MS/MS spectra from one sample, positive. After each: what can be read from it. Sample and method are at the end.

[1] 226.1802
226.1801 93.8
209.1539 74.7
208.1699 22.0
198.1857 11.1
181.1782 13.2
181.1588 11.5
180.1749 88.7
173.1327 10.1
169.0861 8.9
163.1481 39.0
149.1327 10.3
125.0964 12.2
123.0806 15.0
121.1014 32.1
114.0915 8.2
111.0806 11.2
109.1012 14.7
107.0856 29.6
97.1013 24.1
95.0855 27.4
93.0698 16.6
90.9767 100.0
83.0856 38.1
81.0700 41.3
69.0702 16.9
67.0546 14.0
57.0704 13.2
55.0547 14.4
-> Best ion formula, uncertain: C13H24NO2+. (p = 0.88). tR 228 s.
Peaks: 226.1801 = precursor | 209.1539 = C13H21O2+ loss of NH3 | 208.1699 = C13H22NO+ loss of H2O | 198.1857 = C12H24NO+ loss of CO | 181.1588 = C12H21O+ loss of CH3NO | 180.1749 = C12H22N+ loss of CH2O2 | 173.1327 = C13H17+ loss of 2 H2O + NH3 | 163.1481 = C12H19+ loss of CH5NO2 | 149.1327 = C11H17+ loss of C2H7NO2 | 125.0964 = C8H13O+ loss of C5H11NO | 123.0806 = C8H11O+ loss of C5H13NO | 121.1014 = C9H13+ loss of C4H11NO2 | 114.0915 = C6H12NO+ loss of C7H12O | 111.0806 = C7H11O+ loss of C6H13NO | 109.1012 = C8H13+ loss of C5H11NO2 | 107.0856 = C8H11+ loss of C5H13NO2 | 97.1013 = C7H13+ loss of C6H11NO2 | 95.0855 = C7H11+ loss of C6H13NO2 | 93.0698 = C7H9+ loss of C6H15NO2 | 83.0856 = C6H11+ loss of C7H13NO2 | 81.0700 = C6H9+ loss of C7H15NO2 | 69.0702 = C5H9+ loss of C8H15NO2 | 67.0546 = C5H7+ loss of C8H17NO2 | 57.0704 = C4H9+ loss of C9H15NO2 | 55.0547 = C4H7+ loss of C9H17NO2

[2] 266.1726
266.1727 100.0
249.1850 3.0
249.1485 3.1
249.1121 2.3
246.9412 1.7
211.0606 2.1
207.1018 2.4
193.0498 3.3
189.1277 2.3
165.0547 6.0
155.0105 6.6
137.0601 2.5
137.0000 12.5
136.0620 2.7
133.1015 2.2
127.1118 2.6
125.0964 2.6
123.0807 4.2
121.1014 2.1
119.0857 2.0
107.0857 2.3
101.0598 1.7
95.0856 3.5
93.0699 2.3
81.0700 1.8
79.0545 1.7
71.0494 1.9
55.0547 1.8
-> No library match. No formula scored well. Low-mass fragments fit 136.0620 C5H6N5+, 127.1118 C8H15O+, 125.0964 C8H13O+, 101.0598 C5H9O2+, 95.0856 C7H11+, 81.0700 C6H9+, 71.0494 C4H7O+, 55.0547 C4H7+. Possible markers: 136.0620 (protonated adenine). tR 228 s.

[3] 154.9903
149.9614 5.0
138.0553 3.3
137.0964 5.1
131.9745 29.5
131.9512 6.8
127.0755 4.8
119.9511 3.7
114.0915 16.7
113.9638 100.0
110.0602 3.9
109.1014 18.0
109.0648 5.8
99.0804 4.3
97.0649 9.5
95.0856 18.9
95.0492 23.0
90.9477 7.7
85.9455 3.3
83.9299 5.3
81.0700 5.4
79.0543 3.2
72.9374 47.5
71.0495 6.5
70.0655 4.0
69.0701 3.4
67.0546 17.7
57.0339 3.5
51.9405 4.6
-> Likely iron adduct ion: FeC4H7N2O+. (p = 0.96). tR 229 s.

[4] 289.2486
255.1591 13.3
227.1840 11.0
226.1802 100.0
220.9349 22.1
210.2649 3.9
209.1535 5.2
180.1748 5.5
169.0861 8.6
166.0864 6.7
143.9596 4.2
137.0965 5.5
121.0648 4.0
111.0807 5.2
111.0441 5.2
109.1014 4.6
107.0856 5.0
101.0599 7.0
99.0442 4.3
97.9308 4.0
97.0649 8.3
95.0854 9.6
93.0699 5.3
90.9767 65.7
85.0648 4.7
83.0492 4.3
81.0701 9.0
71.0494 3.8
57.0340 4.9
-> Best ion formula, uncertain: C15H33N2O3+. Another ion of the same compound would help confirm this. Some main peaks are unassigned, so the spectrum may be mixed. tR 230 s.

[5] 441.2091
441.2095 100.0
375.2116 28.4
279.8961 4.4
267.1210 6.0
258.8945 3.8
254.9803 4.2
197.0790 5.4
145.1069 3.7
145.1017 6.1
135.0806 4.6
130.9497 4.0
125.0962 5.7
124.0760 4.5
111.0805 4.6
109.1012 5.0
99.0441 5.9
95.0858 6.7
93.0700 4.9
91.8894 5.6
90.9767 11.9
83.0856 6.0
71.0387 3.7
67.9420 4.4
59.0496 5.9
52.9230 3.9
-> The ion is C20H34NaO9+. This scan alone may not settle the call. tR 232 s.

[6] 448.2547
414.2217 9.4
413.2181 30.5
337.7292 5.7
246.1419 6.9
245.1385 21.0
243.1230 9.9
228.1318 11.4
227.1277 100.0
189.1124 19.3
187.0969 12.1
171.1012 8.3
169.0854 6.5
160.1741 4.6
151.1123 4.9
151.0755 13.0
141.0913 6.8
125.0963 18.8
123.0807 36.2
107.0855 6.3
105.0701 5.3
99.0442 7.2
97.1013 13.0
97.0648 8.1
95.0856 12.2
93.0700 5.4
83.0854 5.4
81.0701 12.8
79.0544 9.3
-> Best ion formula, uncertain: C21H38NO9+. tR 233 s.
Peaks: 413.2181 = C21H33O8+ loss of H2O + NH3 | 245.1385 = C12H21O5+ | 243.1230 = C12H19O5+ | 227.1277 = C12H19O4+ | 189.1124 = C9H17O4+ | 187.0969 = C9H15O4+ | 171.1012 = C9H15O3+ | 169.0854 = C9H13O3+ | 151.1123 = C10H15O+ | 151.0755 = C9H11O2+ | 141.0913 = C8H13O2+ | 125.0963 = C8H13O+ | 123.0807 = C8H11O+ | 107.0855 = C8H11+ | 105.0701 = C8H9+ | 99.0442 = C5H7O2+ | 97.1013 = C7H13+ | 97.0648 = C6H9O+ | 95.0856 = C7H11+ | 93.0700 = C7H9+ | 83.0854 = C6H11+ | 81.0701 = C6H9+ | 79.0544 = C6H7+

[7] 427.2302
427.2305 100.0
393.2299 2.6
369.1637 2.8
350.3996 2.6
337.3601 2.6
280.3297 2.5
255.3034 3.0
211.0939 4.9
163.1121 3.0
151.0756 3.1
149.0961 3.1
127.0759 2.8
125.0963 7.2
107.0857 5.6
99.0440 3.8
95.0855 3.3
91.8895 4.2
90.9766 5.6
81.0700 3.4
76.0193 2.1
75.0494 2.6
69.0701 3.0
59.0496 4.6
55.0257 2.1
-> Ion C20H36NaO8+, likely [M+Na]+ of C20H36O8; structure open. This scan alone may not settle the call. (p = 0.89). tR 233 s.
Peaks: 427.2305 = precursor | 211.0939 = C9H16NaO4+ | 163.1121 = C11H15O+ | 151.0756 = C9H11O2+ | 149.0961 = C10H13O+ | 127.0759 = C7H11O2+ | 125.0963 = C8H13O+ | 107.0857 = C8H11+ | 99.0440 = C5H7O2+ | 95.0855 = C7H11+ | 81.0700 = C6H9+ | 69.0701 = C5H9+ | 59.0496 = C3H7O+

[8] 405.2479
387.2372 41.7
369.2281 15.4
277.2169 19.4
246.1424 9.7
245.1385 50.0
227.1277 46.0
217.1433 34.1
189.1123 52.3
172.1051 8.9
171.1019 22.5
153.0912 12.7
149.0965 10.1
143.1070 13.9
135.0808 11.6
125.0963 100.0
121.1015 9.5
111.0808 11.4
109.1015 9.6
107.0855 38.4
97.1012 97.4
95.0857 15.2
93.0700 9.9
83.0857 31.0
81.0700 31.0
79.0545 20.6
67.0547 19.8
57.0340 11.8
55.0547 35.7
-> Best ion formula, uncertain: C20H37O8+. tR 233 s.
Peaks: 387.2372 = C20H35O7+ loss of H2O | 369.2281 = C20H33O6+ loss of 2 H2O | 277.2169 = C18H29O2+ loss of C2H8O6 | 245.1385 = C12H21O5+ loss of C8H16O3 | 227.1277 = C12H19O4+ loss of C8H18O4 | 217.1433 = C11H21O4+ loss of C9H16O4 | 189.1123 = C9H17O4+ | 171.1019 = C9H15O3+ | 153.0912 = C9H13O2+ | 149.0965 = C10H13O+ | 143.1070 = C8H15O2+ | 135.0808 = C9H11O+ | 125.0963 = C8H13O+ | 121.1015 = C9H13+ | 111.0808 = C7H11O+ | 109.1015 = C8H13+ | 107.0855 = C8H11+ | 97.1012 = C7H13+ | 95.0857 = C7H11+ | 93.0700 = C7H9+ | 83.0857 = C6H11+ | 81.0700 = C6H9+ | 79.0545 = C6H7+ | 67.0547 = C5H7+ | 57.0340 = C3H5O+ | 55.0547 = C4H7+
